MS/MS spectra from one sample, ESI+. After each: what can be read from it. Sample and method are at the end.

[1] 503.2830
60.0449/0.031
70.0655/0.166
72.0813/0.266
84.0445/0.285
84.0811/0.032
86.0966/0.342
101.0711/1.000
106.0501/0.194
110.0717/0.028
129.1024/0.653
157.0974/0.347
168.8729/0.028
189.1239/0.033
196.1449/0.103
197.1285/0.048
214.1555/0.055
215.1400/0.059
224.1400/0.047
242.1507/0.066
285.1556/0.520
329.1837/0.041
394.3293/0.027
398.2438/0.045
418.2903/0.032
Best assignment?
Ion C21H39N6O8+, likely [M+H]+ of C21H38N6O8; structure open. (p = 0.89). Observed at 1.6 min.
Peak formulas, by exact mass: 70.0655 C4H8N+; 72.0813 C4H10N+; 84.0445 C4H6NO+; 86.0966 C5H12N+; 101.0711 C4H9N2O+; 106.0501 C3H8NO3+; 129.1024 C6H13N2O+; 157.0974 C7H13N2O2+; 196.1449 C10H18N3O+; 197.1285 C10H17N2O2+; 214.1555 C10H20N3O2+; 215.1400 C10H19N2O3+; 224.1400 C11H18N3O2+; 242.1507 C11H20N3O3+

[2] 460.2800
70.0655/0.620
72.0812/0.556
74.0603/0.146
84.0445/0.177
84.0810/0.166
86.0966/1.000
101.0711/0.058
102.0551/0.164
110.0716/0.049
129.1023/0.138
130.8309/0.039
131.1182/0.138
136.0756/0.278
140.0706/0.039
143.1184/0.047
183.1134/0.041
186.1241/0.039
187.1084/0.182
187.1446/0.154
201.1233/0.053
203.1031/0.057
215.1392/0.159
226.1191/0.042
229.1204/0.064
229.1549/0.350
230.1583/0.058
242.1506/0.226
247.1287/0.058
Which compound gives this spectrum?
Fragments with one fitting formula: 136.0756 C8H10NO+, 131.1182 C6H15N2O+, 129.1023 C6H13N2O+, 102.0551 C4H8NO2+, 101.0711 C4H9N2O+, 86.0966 C5H12N+, 84.0810 C5H10N+, 84.0445 C4H6NO+, 74.0603 C3H8NO+, 72.0812 C4H10N+, 70.0655 C4H8N+. Often a marker: 136.0756 (tyrosine immonium), 86.0966 (leucine or isoleucine immonium), 84.0810 (lysine or pipecolate immonium); isomers are possible. Candidate ion formulas, none certain: C25H38N3O5+ (97% of fragment height). Observed at 1.6 min.

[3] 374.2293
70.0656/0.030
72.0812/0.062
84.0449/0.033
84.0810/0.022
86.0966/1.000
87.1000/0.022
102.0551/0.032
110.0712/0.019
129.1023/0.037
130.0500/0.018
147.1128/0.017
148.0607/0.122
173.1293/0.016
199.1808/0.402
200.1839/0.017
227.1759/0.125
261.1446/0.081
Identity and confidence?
[M+H]+ of C17H31N3O6; a weak lead is Ile-Ile-Glu, CCC(C)C(N)C(=O)NC(C(=O)NC(CCC(=O)O)C(=O)O)C(C)CC or something close to it. (p = 0.51). Observed at 1.6 min.
Possible structures for C17H31N3O6 [M+H]+ (probability): Ile-Ile-Glu, CCC(C)C(N)C(=O)NC(C(=O)NC(CCC(=O)O)C(=O)O)C(C)CC: 17%; Leu-Leu-Glu, CC(C)CC(N)C(=O)NC(CC(C)C)C(=O)NC(CCC(=O)O)C(=O)O: 10%; Ile-Leu-Glu, CCC(C)C(N)C(=O)NC(CC(C)C)C(=O)NC(CCC(=O)O)C(=O)O: 7%; Leu-Ile-Glu, CCC(C)C(NC(=O)C(N)CC(C)C)C(=O)NC(CCC(=O)O)C(=O)O: 5%; not listed: 61%
Peak formulas, by exact mass: 72.0812 C4H10N+; 86.0966 C5H12N+; 148.0607 C5H10NO4+; 199.1808 C11H23N2O+; 227.1759 C12H23N2O2+; 261.1446 C11H21N2O5+

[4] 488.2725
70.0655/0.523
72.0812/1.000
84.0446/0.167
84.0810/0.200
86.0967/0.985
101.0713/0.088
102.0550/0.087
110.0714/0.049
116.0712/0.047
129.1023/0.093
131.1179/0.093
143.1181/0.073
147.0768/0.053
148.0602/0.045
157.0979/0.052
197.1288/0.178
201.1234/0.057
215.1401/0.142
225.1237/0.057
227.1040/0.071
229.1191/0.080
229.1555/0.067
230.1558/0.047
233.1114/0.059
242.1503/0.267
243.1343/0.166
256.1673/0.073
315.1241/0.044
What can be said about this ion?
Best ion formula, uncertain: C21H38N5O8+. (p = 0.68). Observed at 1.7 min.
Peak formulas, by exact mass: 70.0655 C4H8N+; 72.0812 C4H10N+; 84.0446 C4H6NO+; 84.0810 C5H10N+; 86.0967 C5H12N+; 101.0713 C4H9N2O+; 102.0550 C4H8NO2+; 110.0714 C5H8N3+; 116.0712 C5H10NO2+; 129.1023 C6H13N2O+; 131.1179 C6H15N2O+; 143.1181 C7H15N2O+; 147.0768 C5H11N2O3+; 148.0602 C5H10NO4+; 157.0979 C7H13N2O2+; 197.1288 C10H17N2O2+; 201.1234 C9H17N2O3+; 215.1401 C10H19N2O3+; 225.1237 C11H17N2O3+; 229.1191 C10H17N2O4+; 229.1555 C11H21N2O3+; 242.1503 C11H20N3O3+; 243.1343 C11H19N2O4+; 315.1241 C18H19O5+

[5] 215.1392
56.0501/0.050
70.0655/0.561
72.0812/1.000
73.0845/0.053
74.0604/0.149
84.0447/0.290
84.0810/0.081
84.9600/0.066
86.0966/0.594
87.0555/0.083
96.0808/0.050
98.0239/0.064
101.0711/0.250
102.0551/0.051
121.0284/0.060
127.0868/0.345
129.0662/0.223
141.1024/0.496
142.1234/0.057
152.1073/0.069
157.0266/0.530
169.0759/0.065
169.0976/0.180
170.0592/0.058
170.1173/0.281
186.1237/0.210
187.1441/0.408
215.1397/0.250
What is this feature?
Ion C10H19N2O3+, likely [M+H]+ of C10H18N2O3; structure open. (p = 0.82). Observed at 1.7 min.
Possible structures for C10H18N2O3 [M+H]+ (probability): CC(C)CC1NC(=O)C(C(C)O)NC1=O: 25%; 3-butan-2-yl-6-(1-hydroxyethyl)piperazine-2,5-dione, CCC(C)C1NC(=O)C(C(C)O)NC1=O (in silico): 3%; not listed: 72%
Peak formulas, by exact mass: 56.0501 C3H6N+; 70.0655 C4H8N+; 72.0812 C4H10N+; 74.0604 C3H8NO+; 84.0447 C4H6NO+; 84.0810 C5H10N+; 86.0966 C5H12N+; 87.0555 C3H7N2O+; 96.0808 C6H10N+; 98.0239 C4H4NO2+; 101.0711 C4H9N2O+; 102.0551 C4H8NO2+; 127.0868 C6H11N2O+ loss of C4H8O2; 129.0662 C5H9N2O2+ loss of C5H10O; 141.1024 C7H13N2O+ loss of C3H6O2; 142.1234 C8H16NO+ loss of C2H3NO2; 152.1073 C9H14NO+ loss of CH5NO2; 169.0976 C8H13N2O2+ loss of C2H6O; 170.1173 C9H16NO2+ loss of CH3NO; 187.1441 C9H19N2O2+ loss of CO; 215.1397 C10H19N2O3+ precursor

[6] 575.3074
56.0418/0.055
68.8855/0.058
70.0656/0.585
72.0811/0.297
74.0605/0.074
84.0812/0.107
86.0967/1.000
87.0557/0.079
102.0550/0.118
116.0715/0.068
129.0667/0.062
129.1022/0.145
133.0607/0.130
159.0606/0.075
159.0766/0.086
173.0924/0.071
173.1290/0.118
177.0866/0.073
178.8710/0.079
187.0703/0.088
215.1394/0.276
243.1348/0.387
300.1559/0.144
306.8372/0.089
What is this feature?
Fragments with one fitting formula: 173.1290 C8H17N2O2+, 173.0924 C7H13N2O3+, 159.0766 C6H11N2O3+, 129.1022 C6H13N2O+, 102.0550 C4H8NO2+, 87.0557 C3H7N2O+, 86.0967 C5H12N+, 84.0812 C5H10N+, 74.0605 C3H8NO+, 72.0811 C4H10N+, 70.0656 C4H8N+. Often a marker: 86.0967 (leucine or isoleucine immonium), 70.0656 (proline immonium); isomers are possible. Candidate ion formulas, none certain: C29H43N4O8+ (86% of fragment height). Observed at 1.7 min.

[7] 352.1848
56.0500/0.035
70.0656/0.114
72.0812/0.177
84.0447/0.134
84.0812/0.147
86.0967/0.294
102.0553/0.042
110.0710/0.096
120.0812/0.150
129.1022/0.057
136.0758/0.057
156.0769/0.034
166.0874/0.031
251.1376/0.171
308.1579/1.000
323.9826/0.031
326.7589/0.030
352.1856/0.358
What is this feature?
Best ion formula, uncertain: C15H27N3NaO5+. (p = 0.59). Observed at 1.7 min.
Peak formulas, by exact mass: 70.0656 C4H8N+; 72.0812 C4H10N+; 84.0447 C4H6NO+; 84.0812 C5H10N+; 86.0967 C5H12N+; 102.0553 C4H8NO2+; 110.0710 C5H8N3+; 120.0812 C8H10N+; 129.1022 C6H13N2O+; 136.0758 C8H10NO+; 251.1376 C11H20N2NaO3+; 308.1579 C13H23N3NaO4+ loss of C2H4O; 352.1856 C15H27N3NaO5+ precursor

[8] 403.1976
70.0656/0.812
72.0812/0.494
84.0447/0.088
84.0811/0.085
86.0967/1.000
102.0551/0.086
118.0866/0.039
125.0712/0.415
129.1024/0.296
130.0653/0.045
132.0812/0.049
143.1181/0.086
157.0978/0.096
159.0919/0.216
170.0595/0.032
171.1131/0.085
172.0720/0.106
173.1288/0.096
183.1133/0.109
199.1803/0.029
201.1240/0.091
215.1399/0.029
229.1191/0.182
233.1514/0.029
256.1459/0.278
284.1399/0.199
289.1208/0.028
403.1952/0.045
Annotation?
[M+H]+ of C20H26N4O5; probably CC(O)C(NC(=O)C(Cc1c[nH]c2ccccc12)NC(=O)C1CCCN1)C(=O)O or a near isomer. (p = 0.74). Observed at 1.7 min.
Possible structures for C20H26N4O5 [M+H]+ (probability): CC(O)C(NC(=O)C(Cc1c[nH]c2ccccc12)NC(=O)C1CCCN1)C(=O)O: 74%; not listed: 26%
Peak formulas, by exact mass: 70.0656 C4H8N+; 72.0812 C4H10N+; 84.0447 C4H6NO+; 84.0811 C5H10N+; 86.0967 C5H12N+; 102.0551 C4H8NO2+; 125.0712 C6H9N2O+; 129.1024 C6H13N2O+; 130.0653 C9H8N+; 132.0812 C9H10N+; 143.1181 C7H15N2O+; 157.0978 C7H13N2O2+; 159.0919 C10H11N2+; 171.1131 C8H15N2O2+; 172.0720 C6H10N3O3+; 173.1288 C8H17N2O2+; 183.1133 C9H15N2O2+; 201.1240 C9H17N2O3+; 229.1191 C10H17N2O4+; 256.1459 C17H20O2+•; 284.1399 C16H18N3O2+; 403.1952 C20H27N4O5+ precursor

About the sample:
Source: Mus musculus
Mass spectrometer: Q Exactive
Preparation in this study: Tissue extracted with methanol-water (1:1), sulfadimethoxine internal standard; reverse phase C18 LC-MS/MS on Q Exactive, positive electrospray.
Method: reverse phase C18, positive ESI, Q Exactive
Extract: methanol-water (1:1)
Project: ABX 3D Mouse Plates 1-16
